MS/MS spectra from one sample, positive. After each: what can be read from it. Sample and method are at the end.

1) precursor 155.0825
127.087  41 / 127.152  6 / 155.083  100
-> Ion formula probably C7H11N2O2+. This scan alone may not settle the call. Estimated probability 0.75. It comes off at 0.6 min.

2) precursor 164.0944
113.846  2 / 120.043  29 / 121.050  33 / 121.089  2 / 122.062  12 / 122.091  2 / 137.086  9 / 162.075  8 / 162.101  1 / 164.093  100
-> [M+H]+ of C7H9N5, probably 6-dimethylaminopurine, CN(C)c1ncnc2nc[nH]c12. This scan alone may not settle the call. Estimated probability 0.76. It comes off at 0.6 min.
Possible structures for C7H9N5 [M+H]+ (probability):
- 76% 6-dimethylaminopurine, CN(C)c1ncnc2nc[nH]c12
- 24% none of these

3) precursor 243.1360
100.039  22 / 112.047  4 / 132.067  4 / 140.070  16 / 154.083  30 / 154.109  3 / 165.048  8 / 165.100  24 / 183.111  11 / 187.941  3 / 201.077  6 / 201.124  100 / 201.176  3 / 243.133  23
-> C11H19N2O4+; most likely C11H18N2O4 as [M+H]+. No structure assigned. This scan alone may not settle the call. Estimated probability 0.72. It comes off at 1.7 min.

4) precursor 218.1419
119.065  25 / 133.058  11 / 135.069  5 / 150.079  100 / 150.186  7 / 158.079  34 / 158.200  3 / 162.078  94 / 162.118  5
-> The ion is C11H16N5+. This scan alone may not settle the call. Much of the strong signal is not assigned to this ion. It comes off at 2.0 min.

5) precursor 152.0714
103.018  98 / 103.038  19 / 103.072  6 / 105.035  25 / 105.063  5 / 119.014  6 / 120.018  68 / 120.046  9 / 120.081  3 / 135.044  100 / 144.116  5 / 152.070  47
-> Ion formula probably C8H10NO2+. This scan alone may not settle the call. Estimated probability 0.89. It comes off at 2.1 min.

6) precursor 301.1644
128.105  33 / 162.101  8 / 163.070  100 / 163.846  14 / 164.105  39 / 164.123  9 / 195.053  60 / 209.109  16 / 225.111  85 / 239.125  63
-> C11H21N6O4+; most likely C11H20N6O4 as [M+H]+. No structure assigned. This scan alone may not settle the call. Estimated probability 0.85. It comes off at 2.1 min.
Possible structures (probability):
- 15% COCNc1nc(N(CO)COC)nc(N(CO)COC)n1 as [M+H-H2O]+
- 6% COCNc1nc(NC(C)=O)nc(N(COC)COC)n1 as [M+H]+
- 5% COCN(CO)c1nc(NCO)nc(N(COC)COC)n1 as [M+H-H2O]+
- 3% COCNc1nc(N(C)COC)nc(N(C=O)COC)n1 as [M+H]+
- 71% none of these

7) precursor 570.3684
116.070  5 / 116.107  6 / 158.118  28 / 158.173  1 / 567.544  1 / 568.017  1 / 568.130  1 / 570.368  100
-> Formula candidates: C30H52NO9+, score 0.10. Fragments with one fitting formula: 158.118 C8H16NO2+, 116.070 C5H10NO2+. It comes off at 2.4 min.

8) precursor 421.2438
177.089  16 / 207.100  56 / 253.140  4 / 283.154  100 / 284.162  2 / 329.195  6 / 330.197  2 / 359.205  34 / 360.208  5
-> Fragment formulas: 359.205 C14H27N6O5+, 207.100 C12H15O3+. [M+H]+ of C16H32N6O7, probably COCOCN(COC)c1nc(N(COC)COC)nc(N(COC)COC)n1. Estimated probability 0.72. It comes off at 2.9 min.
Possible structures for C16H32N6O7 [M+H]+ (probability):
- 72% COCOCN(COC)c1nc(N(COC)COC)nc(N(COC)COC)n1
- 28% none of these

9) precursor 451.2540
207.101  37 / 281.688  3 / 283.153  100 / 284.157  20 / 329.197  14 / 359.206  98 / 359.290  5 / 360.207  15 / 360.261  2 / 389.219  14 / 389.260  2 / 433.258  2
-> Ion formula probably C17H35N6O8+. Estimated probability 0.57. It comes off at 3.0 min.
Possible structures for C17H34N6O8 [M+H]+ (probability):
- 16% COCOCN(COC)c1nc(N(COC)COC)nc(N(COC)COCOC)n1
- 84% none of these

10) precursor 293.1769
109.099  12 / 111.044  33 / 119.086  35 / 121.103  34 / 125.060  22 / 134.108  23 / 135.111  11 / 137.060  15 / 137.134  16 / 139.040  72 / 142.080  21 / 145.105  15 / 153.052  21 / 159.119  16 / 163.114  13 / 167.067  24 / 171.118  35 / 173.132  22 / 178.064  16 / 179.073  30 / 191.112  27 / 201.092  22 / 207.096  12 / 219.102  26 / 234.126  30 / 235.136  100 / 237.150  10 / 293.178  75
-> Fragments with one fitting formula: 173.132 C13H17+, 125.060 C7H9O2+, 119.086 C9H11+. It comes off at 3.2 min.

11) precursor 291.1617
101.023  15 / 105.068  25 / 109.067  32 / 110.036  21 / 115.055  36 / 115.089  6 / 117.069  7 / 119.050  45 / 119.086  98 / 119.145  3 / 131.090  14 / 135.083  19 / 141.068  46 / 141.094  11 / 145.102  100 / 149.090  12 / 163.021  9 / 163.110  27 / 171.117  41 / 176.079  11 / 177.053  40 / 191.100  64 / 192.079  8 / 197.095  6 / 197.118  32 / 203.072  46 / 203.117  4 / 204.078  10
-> Ion formula probably C17H23O4+. This scan alone may not settle the call. It comes off at 3.3 min.

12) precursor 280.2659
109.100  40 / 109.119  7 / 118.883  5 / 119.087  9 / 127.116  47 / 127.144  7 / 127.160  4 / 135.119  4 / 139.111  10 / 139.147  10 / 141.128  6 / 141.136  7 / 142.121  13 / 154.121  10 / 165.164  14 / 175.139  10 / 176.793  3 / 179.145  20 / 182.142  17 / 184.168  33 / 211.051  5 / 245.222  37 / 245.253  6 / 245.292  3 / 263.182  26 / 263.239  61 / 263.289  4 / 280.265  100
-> Fragment formulas: 184.168 C11H22NO+, 165.164 C12H21+, 109.100 C8H13+. Ion formula probably C18H34NO+. It comes off at 5.0 min.

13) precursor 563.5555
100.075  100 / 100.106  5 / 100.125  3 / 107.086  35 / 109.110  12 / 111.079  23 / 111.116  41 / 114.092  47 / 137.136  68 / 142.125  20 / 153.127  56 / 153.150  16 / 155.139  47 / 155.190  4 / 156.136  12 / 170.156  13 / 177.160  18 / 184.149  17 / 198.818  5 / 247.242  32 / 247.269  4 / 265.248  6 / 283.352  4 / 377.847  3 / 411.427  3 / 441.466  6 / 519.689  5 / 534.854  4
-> The ion is C36H71N2O2+. This scan alone may not settle the call. Estimated probability 0.91. It comes off at 5.2 min.

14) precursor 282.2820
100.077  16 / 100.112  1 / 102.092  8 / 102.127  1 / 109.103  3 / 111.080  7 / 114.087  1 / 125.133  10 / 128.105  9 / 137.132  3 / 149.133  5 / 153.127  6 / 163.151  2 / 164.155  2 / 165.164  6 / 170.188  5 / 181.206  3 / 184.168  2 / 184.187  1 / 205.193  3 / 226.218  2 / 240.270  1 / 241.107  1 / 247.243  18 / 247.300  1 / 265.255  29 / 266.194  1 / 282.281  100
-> Mass differences fit NH3 to 265.255, H2O + NH3 to 247.243. It comes off at 5.3 min.

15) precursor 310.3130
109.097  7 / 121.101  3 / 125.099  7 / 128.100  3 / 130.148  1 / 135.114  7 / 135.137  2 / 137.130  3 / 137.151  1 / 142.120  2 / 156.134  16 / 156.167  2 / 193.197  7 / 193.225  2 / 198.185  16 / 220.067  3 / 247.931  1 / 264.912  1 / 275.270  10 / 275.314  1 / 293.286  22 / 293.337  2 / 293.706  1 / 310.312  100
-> Ion formula probably C20H40NO+. It comes off at 5.7 min.

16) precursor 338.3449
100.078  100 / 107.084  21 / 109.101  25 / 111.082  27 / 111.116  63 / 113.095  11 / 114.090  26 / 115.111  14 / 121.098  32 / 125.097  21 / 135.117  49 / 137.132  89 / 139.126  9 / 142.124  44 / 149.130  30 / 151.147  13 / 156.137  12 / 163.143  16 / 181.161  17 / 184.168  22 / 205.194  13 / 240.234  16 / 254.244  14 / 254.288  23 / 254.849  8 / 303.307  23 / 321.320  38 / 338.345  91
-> Mass differences fit H2O + NH3 to 303.307. Fragments with one fitting formula: 137.132 C10H17+, 135.117 C10H15+, 111.116 C8H15+. It comes off at 6.1 min.

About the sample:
Source: Salinispora mooreana
Acquired on: 6520 Quadrupole Time-of-Flight LC/MS
Study design: Twenty-one Salinispora strains were grown in A1 medium in triplicate and extracted with ethyl acetate after 7 and 12 days of culture. The study profiles chemical diversity (chemotyping) across species and strains, with medium blanks as controls.
Run details: medium: A1 medium; setting: isolation site: Palau; extract: ethyl acetate; time: day 12; strain: CNS_237
Project: Salinispora chemotyping project
Tags: salinispora
Repository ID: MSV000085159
